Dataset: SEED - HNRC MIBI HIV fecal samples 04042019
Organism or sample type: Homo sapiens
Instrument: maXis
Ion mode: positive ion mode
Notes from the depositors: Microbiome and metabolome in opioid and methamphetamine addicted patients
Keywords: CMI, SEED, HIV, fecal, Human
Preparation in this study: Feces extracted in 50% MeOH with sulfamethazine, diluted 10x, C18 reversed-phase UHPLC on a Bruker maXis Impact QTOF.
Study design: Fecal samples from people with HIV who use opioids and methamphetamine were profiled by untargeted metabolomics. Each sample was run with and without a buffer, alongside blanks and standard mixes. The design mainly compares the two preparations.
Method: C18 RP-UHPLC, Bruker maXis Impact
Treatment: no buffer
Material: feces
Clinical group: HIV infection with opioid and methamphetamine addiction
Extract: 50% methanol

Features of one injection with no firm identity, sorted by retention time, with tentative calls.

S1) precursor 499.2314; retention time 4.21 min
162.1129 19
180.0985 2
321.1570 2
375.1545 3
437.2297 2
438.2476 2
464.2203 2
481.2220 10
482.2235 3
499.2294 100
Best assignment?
Mass differences fit H2O to 481.2220. No formula scored well. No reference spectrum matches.

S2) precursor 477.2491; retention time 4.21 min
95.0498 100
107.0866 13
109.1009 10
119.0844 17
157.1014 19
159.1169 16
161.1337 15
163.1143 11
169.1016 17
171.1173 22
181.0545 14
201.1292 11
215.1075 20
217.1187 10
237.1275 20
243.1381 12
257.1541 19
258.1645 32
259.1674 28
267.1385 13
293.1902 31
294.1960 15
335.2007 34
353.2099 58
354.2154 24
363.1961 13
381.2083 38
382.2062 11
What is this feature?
Tentative composition C26H37O8+. Confidence 0.58.
Peak formulas, by exact mass: m/z 95.0498 C6H7O+; m/z 107.0866 C8H11+; m/z 109.1009 C8H13+; m/z 157.1014 C12H13+; m/z 159.1169 C12H15+; m/z 161.1337 C12H17+; m/z 169.1016 C13H13+; m/z 171.1173 C13H15+; m/z 201.1292 C14H17O+; m/z 215.1075 C14H15O2+; m/z 237.1275 C17H17O+; m/z 243.1381 C16H19O2+; m/z 257.1541 C17H21O2+; m/z 267.1385 C18H19O2+; m/z 293.1902 C21H25O+; m/z 335.2007 C23H27O2+; m/z 363.1961 C24H27O3+; m/z 381.2083 C24H29O4+ loss of C2H8O4
Possible structures for C26H38O9 [M+H-H2O]+ (probability): C=CC1(C)CC(=O)C2(O)C(C)(O1)C(OC(C)=O)C(OC(C)=O)C1C(C)(C)CCC(OC(C)=O)C12C: 15%; something else: 85%

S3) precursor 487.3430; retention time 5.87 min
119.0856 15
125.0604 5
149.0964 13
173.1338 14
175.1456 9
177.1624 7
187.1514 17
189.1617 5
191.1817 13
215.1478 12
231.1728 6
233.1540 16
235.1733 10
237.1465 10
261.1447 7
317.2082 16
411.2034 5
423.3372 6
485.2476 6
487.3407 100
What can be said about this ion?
Composition C30H47O5+; not identified further.
